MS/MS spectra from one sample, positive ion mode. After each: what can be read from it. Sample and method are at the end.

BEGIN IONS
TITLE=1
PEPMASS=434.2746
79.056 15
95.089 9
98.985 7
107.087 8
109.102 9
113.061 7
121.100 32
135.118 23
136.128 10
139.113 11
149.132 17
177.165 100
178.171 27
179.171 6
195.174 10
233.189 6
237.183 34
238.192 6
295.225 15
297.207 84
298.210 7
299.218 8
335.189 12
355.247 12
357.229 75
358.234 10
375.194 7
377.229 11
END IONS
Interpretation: Ion formula C21H40NO8+; adduct and structure open. A better scan would help confirm this. tR 5.7 min.

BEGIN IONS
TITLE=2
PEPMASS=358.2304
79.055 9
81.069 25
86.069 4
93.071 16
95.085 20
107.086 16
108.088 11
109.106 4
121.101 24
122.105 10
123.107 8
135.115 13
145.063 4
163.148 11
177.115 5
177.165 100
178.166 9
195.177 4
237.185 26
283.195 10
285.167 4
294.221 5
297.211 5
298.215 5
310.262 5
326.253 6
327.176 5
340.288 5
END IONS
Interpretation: By mass alone: 163.148 C12H19+, 121.101 C9H13+, 95.085 C7H11+, 93.071 C7H9+, 79.055 C6H7+. No confident formula. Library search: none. tR 5.7 min.

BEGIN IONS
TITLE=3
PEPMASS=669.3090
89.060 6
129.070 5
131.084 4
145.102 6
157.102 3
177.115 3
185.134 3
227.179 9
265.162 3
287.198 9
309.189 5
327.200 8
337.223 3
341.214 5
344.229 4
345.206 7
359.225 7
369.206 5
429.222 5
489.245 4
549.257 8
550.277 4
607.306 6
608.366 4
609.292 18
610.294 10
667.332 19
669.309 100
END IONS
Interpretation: Ion formula probably C31H50NaO14+. Estimated probability 0.59. tR 5.7 min.
Peaks:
  m/z 89.060 C4H9O2+
  m/z 129.070 C10H9+
  m/z 131.084 C10H11+
  m/z 157.102 C12H13+
  m/z 227.179 C17H23+
  m/z 309.189 C14H29O7+
  m/z 327.200 C14H31O8+
  m/z 337.223 C16H33O7+
  m/z 345.206 C21H29O4+
  m/z 429.222 C23H34NaO6+
  m/z 489.245 C25H38NaO8+
  m/z 607.306 C30H48NaO11+ (loss of CH2O3)
  m/z 609.292 C31H45O12+ (loss of H5NaO2)
  m/z 669.309 C31H50NaO14+ precursor

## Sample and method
Organism or sample type: Homo sapiens
Instrument: maXis
Study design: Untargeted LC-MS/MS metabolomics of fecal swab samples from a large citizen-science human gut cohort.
Material: feces
Extract: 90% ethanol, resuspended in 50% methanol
Clinical group: unhealthy (not otherwise specified)
Title: AmericanGut3K dataset
MassIVE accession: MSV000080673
